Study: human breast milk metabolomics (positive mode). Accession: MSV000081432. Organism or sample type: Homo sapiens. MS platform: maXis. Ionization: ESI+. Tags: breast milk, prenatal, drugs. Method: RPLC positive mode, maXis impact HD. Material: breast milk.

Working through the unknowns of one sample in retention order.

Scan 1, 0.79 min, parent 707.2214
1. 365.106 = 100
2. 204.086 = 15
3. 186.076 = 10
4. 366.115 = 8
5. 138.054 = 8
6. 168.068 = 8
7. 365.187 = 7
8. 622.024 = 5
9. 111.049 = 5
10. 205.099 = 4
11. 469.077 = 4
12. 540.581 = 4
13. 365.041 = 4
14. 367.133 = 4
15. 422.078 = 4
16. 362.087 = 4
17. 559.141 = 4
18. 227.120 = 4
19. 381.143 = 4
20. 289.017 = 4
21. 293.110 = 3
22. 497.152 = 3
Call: Tentative composition C24H44NaO22+. This scan alone may not settle the call. Confidence 0.78.
Fragment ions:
  469.077: C14H22NaO16+

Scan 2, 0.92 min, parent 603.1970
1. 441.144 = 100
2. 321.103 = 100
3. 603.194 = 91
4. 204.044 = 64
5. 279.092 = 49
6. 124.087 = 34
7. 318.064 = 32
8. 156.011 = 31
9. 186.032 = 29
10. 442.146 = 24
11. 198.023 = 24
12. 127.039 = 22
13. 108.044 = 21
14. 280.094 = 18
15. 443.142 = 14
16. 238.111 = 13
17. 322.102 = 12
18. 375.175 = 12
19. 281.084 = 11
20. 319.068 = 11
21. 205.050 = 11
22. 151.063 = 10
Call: [M+H]+ of C24H34N4O12S; a weak lead is Cc1cc(C)nc(NS(=O)(=O)c2ccc(NC3OC(CO)C(OC4OC(CO)C(O)C(O)C4O)C(O)C3O)cc2)n1 or something close to it. Likely class: Benzene and substituted derivatives. Confidence 0.61.
Fragment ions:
  603.194: C24H35N4O12S+ (precursor)
  279.092: C12H15N4O2S+
  238.111: C9H20NO4S+
  156.011: C6H6NO2S+
  151.063: C6H7N4O+
  127.039: C6H7O3+
  124.087: C6H10N3+
  108.044: C6H6NO+
Candidates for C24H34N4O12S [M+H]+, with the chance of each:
  Cc1cc(C)nc(NS(=O)(=O)c2ccc(NC3OC(CO)C(OC4OC(CO)C(O)C(O)C4O)C(O)C3O)cc2)n1 (0.61)
  none of these (0.39)

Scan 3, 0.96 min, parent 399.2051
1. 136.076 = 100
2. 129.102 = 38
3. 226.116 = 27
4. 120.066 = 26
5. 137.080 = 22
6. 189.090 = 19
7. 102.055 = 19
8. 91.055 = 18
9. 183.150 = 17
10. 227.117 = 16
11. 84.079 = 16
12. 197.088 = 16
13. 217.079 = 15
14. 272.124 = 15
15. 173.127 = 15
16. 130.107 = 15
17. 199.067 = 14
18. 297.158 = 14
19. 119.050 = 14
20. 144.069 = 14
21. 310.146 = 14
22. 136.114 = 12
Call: Fragments with one fitting formula: 136.114 C9H14N+, 120.066 C4H10NO3+, 102.055 C4H8NO2+, 91.055 C7H7+, 84.079 C5H10N+. Possible markers: 91.055 (benzyl or tropylium), 84.079 (lysine or pipecolate immonium). Formula: undetermined. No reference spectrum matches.

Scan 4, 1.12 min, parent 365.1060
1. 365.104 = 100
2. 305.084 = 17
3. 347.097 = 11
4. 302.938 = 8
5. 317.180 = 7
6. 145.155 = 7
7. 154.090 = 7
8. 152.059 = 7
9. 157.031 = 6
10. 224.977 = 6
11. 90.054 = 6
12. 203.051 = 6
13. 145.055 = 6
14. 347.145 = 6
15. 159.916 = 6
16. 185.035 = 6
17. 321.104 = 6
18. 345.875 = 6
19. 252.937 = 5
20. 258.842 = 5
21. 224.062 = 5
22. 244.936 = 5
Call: Tentative composition C12H22NaO11+. This scan alone may not settle the call.

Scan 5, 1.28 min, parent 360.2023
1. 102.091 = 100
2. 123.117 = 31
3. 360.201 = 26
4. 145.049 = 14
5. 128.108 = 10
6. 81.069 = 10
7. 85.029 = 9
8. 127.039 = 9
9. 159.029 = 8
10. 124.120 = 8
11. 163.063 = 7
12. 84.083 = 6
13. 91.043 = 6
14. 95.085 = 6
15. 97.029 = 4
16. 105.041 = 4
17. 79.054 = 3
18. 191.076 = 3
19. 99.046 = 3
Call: Fragments with one fitting formula: 85.029 C4H5O2+. Tentative formulas, best first: C17H30NO7+ (80% of fragment height). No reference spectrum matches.

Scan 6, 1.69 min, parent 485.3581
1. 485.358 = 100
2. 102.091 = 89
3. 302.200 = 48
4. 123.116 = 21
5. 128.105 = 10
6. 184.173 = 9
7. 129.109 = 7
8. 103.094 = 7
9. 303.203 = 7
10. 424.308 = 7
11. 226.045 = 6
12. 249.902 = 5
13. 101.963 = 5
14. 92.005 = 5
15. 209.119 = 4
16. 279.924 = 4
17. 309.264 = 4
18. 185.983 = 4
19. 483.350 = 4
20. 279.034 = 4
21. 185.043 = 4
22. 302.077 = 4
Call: Tentative composition C26H49N2O6+. Confidence 0.54.
Fragment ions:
  485.358: C26H49N2O6+ (precursor)
  424.308: C24H42NO5+ (C2H7NO lost)
  302.200: C15H28NO5+
  209.119: C12H17O3+
  185.043: C8H9O5+
  123.116: C9H15+
  102.091: C5H12NO+
Candidates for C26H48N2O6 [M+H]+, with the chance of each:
  CC1(C)CC(OC(=O)CCC(=O)OC2CC(C)(C)N(CCO)C(C)(C)C2)CC(C)(C)N1CCO (0.23)
  CCON1C(C)(C)CC(OC(=O)CCC(=O)OC2CC(C)(C)N(OCC)C(C)(C)C2)CC1(C)C (0.11)
  CC(O)N1C(C)(C)CC(OC(=O)CCC(=O)OC2CC(C)(C)N(C(C)O)C(C)(C)C2)CC1(C)C (0.09)
  none of these (0.57)

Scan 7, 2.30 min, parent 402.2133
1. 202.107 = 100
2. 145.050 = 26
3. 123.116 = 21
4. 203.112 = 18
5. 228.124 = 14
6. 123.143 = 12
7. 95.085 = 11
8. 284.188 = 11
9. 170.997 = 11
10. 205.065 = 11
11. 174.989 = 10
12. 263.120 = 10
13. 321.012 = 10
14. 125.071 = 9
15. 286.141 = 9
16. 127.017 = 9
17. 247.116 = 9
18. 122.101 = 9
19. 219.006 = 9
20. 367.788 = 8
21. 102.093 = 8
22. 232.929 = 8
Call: Likely formula C19H31NO8 ([M+H]+, ion C19H32NO8+). Likely class: Carboxylic acids and derivatives. This scan alone may not settle the call. Confidence 0.92.
Fragment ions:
  284.188: C15H26NO4+
  247.116: C11H19O6+
  228.124: C11H18NO4+
  205.065: C15H9O+
  202.107: C9H16NO4+
  174.989: C5H3O7+
  145.050: C6H9O4+
  123.116: C9H15+
  102.093: C5H12NO+
  95.085: C7H11+
Candidates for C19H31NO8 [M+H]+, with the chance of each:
  CC1(C)CC(OC(=O)CCC(=O)O)CC(C)(C)N1CCOC(=O)CCC(=O)O (in silico) (0.20)
  none of these (0.80)

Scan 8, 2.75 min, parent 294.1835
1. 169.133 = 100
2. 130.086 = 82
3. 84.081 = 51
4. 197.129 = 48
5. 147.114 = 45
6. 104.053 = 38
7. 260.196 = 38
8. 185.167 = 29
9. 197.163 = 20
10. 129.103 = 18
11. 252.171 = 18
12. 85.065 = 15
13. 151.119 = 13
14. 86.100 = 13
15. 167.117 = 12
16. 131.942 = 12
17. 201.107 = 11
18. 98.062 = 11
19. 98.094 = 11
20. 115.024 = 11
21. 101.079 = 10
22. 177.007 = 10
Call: Precursor loses H2S to 260.196. Fragments with one fitting formula: 84.081 C5H10N+. Possible markers: 84.081 (lysine or pipecolate immonium). Formula: undetermined. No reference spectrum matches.
